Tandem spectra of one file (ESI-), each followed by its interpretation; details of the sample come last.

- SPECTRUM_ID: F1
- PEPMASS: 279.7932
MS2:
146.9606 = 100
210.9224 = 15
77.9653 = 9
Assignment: Reads as inorganic or metal-containing ion. (p = 0.65) The spectrum may be mixed. RT = 47 s Collision energy 30.

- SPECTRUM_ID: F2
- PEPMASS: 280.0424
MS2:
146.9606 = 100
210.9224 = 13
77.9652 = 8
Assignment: Reads as inorganic or metal-containing ion. (p = 0.80) The spectrum may be mixed. RT = 49 s Collision energy 30.

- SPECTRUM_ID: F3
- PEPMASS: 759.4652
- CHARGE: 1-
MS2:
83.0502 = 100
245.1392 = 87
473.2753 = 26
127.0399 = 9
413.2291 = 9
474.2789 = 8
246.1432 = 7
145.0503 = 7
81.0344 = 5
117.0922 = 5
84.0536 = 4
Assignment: Small ions: 127.0399 C6H7O3-, 83.0502 C5H7O-, 81.0344 C5H5O-. RT = 57 s Collision energy 30.

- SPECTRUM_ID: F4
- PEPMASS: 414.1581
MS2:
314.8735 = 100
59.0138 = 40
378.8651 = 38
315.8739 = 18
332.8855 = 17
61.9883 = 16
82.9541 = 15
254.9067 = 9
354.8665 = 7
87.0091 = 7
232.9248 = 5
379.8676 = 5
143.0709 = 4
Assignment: Small ions: 87.0091 C3H3O3-, 59.0138 C2H3O2-. RT = 63 s Collision energy 30.

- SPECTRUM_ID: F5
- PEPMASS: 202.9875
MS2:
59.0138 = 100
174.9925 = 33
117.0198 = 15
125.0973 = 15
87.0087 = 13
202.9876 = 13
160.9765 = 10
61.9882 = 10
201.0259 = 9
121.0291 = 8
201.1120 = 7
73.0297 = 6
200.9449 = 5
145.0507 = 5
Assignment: Mass differences fit CO to 174.9925, C2H2O to 160.9765. Small ions: 87.0087 C3H3O3-, 59.0138 C2H3O2-. Ranked ion formulas (unconfirmed): C3H9O6P2- 0.16. RT = 153 s Collision energy 30.

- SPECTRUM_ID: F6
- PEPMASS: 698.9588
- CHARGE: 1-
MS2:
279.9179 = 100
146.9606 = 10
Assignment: Reads as inorganic or metal-containing ion. (p = 0.65). RT = 47 s Collision energy 30.

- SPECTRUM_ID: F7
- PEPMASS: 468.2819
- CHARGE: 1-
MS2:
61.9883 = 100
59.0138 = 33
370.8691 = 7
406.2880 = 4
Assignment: Small ions: 59.0138 C2H3O2-. Ranked ion formulas (unconfirmed): C21H42NO10- 0.83. RT = 128 s Collision energy 30.

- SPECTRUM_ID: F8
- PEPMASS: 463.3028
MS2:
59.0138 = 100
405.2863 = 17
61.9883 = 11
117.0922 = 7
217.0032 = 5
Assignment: Ranked ion formulas (unconfirmed): C22H43N2O8- 0.68. Under C22H43N2O8-: fragment formulas: 405.2863 C21H41O7-, 117.0922 C6H13O2-, 59.0138 C2H3O2-. RT = 65 s Collision energy 30.

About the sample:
Mass spectrometer: Thermo Q Exactive Orbitrap
This injection: run type: blank
Title: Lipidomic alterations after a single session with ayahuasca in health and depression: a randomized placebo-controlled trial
